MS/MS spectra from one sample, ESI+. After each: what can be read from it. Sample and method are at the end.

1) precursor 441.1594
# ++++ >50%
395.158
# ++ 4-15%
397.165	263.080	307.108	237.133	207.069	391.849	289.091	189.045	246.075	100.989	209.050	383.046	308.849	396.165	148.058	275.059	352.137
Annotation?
Ranked ion formulas (unconfirmed): C22H25N4O4S+, score 0.17. RT 2.3 min.

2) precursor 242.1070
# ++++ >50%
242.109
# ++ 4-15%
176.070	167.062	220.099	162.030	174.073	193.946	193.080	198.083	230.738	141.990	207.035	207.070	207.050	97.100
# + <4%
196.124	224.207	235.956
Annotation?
Losses from the precursor: H2O + NH3 to 207.070. RT 2.5 min.

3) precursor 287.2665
# ++++ >50%
287.266	226.216 [C14H28NO+]
# ++ 4-15%
270.050	269.912	235.153	157.083	270.224	212.923	222.996	178.928	180.972	258.927
# + <4%
227.212 [C13H27N2O+]
Annotation?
C16H35N2O2+; most likely C16H34N2O2 as [M+H]+. No structure assigned. A better scan would help confirm this. (p = 0.79). RT 4.5 min.
Possible structures for C16H34N2O2 [M+H]+ (probability): N-[2-(2-hydroxyethylamino)ethyl]dodecanamide, CCCCCCCCCCCC(=O)NCCNCCO: 0.28 | other: 0.72

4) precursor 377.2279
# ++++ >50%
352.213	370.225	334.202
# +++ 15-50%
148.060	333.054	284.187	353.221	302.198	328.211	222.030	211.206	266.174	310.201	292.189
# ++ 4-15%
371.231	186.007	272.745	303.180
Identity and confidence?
Losses from the precursor: C2H5NO2 to 302.198. RT 5.9 min.

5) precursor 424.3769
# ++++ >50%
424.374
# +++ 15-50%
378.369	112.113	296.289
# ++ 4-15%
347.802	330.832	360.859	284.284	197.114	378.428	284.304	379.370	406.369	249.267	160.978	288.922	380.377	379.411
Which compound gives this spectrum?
Losses from the precursor: H2O to 406.369, CH2O2 to 378.369. Small ions: 112.113 C7H14N+. RT 7.6 min.

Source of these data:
Species: Homo sapiens
Acquired on: maXis
Sample metadata: extract: ethanol-water 1:1; clinical group: healthy; method: C18 reverse phase, ESI positive, maXis; material: facial skin swab
Data set: Shiseido skin samples
Accession: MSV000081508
